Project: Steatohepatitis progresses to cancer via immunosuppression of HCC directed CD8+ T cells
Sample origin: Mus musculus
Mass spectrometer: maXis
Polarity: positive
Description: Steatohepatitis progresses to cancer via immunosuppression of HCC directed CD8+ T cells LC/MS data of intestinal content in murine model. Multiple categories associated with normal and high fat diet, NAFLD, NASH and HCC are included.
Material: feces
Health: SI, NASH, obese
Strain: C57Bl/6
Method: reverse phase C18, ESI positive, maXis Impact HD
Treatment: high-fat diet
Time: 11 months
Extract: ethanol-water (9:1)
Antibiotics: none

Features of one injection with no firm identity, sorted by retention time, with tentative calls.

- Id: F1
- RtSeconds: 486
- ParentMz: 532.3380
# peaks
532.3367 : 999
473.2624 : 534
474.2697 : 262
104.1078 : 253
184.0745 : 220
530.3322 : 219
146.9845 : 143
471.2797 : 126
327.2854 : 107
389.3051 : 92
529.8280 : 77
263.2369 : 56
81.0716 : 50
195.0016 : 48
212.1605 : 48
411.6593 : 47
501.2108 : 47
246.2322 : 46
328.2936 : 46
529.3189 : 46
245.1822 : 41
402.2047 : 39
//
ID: Tentative composition C25H52NNaO7P+. Class: Glycerophospholipids. (p = 0.55).
Fragment ions: 532.3367: C25H52NNaO7P+ precursor; 473.2624: C22H43NaO7P+ loss of C3H9N; 263.2369: C18H31O+; 146.9845: C4H4O4P+; 104.1078: C5H14NO+

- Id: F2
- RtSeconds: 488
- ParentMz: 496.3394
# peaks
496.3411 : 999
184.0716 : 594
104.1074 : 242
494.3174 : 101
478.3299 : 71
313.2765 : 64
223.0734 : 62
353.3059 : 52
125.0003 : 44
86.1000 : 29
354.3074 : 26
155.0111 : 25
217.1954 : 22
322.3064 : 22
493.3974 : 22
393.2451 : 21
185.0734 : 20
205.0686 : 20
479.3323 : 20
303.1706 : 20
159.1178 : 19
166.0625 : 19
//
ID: Ion formula C24H51NO7P+; adduct and structure open.

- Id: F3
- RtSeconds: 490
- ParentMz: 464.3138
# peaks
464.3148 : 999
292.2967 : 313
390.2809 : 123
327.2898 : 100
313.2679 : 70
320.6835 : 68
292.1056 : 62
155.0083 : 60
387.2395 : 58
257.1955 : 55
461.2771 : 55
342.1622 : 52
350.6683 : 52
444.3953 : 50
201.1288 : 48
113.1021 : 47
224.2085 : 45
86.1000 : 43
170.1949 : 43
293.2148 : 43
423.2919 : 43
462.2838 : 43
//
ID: Ion formula C23H47NO6P+; adduct and structure open. A better scan would help confirm this.

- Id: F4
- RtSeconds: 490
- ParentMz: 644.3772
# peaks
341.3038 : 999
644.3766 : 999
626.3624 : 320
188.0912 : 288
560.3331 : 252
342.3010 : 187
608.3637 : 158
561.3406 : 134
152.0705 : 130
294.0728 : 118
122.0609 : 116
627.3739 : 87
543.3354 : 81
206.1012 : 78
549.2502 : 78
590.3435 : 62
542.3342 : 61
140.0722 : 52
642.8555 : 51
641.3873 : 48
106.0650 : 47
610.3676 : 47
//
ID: Likely formula C29H58NO12P ([M+H]+, ion C29H59NO12P+). (p = 0.86).
Candidates for C29H58NO12P [M+H]+, with the chance of each: CCCCCCCCCCCCCCCCCC(=O)OCC(O)COP(=O)(O)OCCNCC1(O)OCC(O)C(O)C1O 31%; CCCCCCCCCCCCCCCCCC(=O)OC(CO)COP(=O)(O)OCCNCC1(O)OCC(O)C(O)C1O 17%; not listed 52%
Fragment ions: 644.3766: C29H59NO12P+ precursor; 561.3406: C25H54O11P+ loss of C4H5NO; 542.3342: C28H48NO9+ loss of CH11O3P; 342.3010: C20H40NO3+; 341.3038: C21H41O3+; 294.0728: C10H17NO7P+; 188.0912: C8H14NO4+; 152.0705: C8H10NO2+; 122.0609: C7H8NO+; 106.0650: C7H8N+

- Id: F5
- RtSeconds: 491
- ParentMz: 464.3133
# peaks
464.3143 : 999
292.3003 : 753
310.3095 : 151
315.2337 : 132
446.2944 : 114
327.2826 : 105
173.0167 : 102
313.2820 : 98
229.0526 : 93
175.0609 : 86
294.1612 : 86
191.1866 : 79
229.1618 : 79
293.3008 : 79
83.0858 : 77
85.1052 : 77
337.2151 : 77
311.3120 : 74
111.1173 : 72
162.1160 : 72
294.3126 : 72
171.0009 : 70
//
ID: A weak lead: LPE O-18:2, C23H46NO6P, [M+H]+. A better scan would help confirm this. (p = 0.54).
Fragment ions: 464.3143: C23H47NO6P+ precursor; 337.2151: C16H34O5P+ loss of C7H13NO; 310.3095: C20H40NO+ loss of C3H7O5P; 292.3003: C20H38N+ loss of C3H9O6P; 111.1173: C8H15+; 83.0858: C6H11+

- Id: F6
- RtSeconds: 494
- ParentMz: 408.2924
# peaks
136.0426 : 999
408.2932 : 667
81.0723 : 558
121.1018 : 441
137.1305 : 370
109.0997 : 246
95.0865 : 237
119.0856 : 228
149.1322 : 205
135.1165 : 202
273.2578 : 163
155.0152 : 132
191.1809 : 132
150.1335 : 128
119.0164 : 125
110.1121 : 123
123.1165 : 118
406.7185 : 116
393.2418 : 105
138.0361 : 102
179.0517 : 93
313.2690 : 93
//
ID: Tentative composition C24H42NO2S+. (p = 0.53).
Fragment ions: 408.2932: C24H42NO2S+ precursor; 273.2578: C20H33+ loss of C4H9NO2S; 179.0517: C10H11OS+; 149.1322: C11H17+; 136.0426: C4H10NO2S+; 135.1165: C10H15+; 123.1165: C9H15+; 121.1018: C9H13+; 119.0856: C9H11+; 119.0164: C4H7O2S+; 95.0865: C7H11+

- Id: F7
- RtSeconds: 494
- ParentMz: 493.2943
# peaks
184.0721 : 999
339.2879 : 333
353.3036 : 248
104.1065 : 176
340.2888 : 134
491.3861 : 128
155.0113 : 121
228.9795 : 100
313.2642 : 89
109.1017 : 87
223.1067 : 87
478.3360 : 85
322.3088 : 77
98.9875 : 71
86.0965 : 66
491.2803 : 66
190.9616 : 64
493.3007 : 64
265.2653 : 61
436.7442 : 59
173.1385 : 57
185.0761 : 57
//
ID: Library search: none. No formula scored well. By mass alone: 109.1017 C8H13+, 104.1065 C5H14NO+, 86.0965 C5H12N+.

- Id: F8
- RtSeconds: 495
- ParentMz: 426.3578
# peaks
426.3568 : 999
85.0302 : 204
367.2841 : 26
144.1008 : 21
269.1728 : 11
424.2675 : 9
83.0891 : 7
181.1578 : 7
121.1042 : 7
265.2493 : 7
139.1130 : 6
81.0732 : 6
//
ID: Ion formula C25H48NO4+; adduct and structure open. A better scan would help confirm this.

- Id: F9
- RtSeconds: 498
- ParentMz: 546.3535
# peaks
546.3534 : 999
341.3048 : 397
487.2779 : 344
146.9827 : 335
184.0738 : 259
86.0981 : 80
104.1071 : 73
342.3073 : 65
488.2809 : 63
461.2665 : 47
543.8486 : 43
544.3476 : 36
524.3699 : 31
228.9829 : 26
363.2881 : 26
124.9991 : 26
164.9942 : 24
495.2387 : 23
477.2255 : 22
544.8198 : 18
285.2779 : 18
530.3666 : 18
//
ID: A weak lead: LPC 18:0, C26H54NO7P, [M+Na]+. (p = 0.51).
Fragment ions: 546.3534: C26H54NNaO7P+ precursor; 487.2779: C23H45NaO7P+ loss of C3H9N; 341.3048: C21H41O3+; 285.2779: C18H37O2+; 146.9827: C2H5NaO4P+; 104.1071: C5H14NO+

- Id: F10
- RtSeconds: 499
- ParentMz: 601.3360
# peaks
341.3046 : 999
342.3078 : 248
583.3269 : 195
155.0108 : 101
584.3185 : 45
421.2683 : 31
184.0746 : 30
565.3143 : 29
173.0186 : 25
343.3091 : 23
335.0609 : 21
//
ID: Likely the lipid LPI 18:0 (C27H53O12P, [M+H]+). (p = 0.78).
Fragment ions: 583.3269: C27H52O11P+ loss of H2O; 341.3046: C21H41O3+; 155.0108: C3H8O5P+

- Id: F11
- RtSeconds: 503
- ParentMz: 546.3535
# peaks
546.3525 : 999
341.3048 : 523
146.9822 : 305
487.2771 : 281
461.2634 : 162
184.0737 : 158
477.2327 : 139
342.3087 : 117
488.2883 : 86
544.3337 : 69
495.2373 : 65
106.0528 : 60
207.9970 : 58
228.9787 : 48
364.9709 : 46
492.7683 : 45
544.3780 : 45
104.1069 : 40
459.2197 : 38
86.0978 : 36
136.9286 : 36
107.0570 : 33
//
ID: A weak lead: LPC 18:0, C26H54NO7P, [M+Na]+. A better scan would help confirm this. (p = 0.55).
Fragment ions: 546.3525: C26H54NNaO7P+ precursor; 461.2634: C21H43NaO7P+ loss of C5H11N; 341.3048: C21H41O3+; 146.9822: C2H5NaO4P+; 104.1069: C5H14NO+

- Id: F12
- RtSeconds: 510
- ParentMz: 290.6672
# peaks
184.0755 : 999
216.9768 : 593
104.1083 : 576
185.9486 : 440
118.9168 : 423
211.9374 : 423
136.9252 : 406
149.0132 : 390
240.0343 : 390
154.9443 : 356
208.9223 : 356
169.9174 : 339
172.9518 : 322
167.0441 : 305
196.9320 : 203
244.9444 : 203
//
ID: Reads as inorganic or metal-containing ion. (p = 0.65)

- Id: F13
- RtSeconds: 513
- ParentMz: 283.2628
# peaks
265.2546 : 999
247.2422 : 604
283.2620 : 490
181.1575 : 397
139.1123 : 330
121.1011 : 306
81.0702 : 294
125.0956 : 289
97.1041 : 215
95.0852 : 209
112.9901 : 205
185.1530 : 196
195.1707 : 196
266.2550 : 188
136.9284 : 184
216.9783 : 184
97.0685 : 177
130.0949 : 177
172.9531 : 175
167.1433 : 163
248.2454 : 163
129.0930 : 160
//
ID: Ion formula C18H35O2+; adduct and structure open.

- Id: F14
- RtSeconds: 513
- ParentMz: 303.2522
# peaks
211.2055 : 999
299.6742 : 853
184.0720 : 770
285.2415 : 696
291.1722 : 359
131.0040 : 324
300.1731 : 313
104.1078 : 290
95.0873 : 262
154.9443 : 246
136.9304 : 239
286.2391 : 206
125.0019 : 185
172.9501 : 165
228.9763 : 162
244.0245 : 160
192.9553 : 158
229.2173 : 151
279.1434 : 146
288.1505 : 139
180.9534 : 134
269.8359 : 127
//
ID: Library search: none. No formula scored well. Mass differences fit H2O to 285.2415.

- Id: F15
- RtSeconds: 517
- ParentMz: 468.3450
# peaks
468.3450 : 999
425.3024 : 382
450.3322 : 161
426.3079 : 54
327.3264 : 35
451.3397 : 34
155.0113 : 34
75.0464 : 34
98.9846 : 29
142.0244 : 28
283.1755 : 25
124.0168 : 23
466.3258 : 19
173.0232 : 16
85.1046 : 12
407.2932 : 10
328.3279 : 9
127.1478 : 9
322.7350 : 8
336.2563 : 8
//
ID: Ion formula C23H51NO6P+; adduct and structure open. Class: Glycerophospholipids. A better scan would help confirm this. (p = 0.98).
Fragment ions: 468.3450: C23H51NO6P+ precursor; 425.3024: C21H46O6P+ loss of C2H5N; 327.3264: C21H43O2+ loss of C2H8NO4P; 155.0113: C3H8O5P+; 124.0168: C2H7NO3P+; 98.9846: H4O4P+
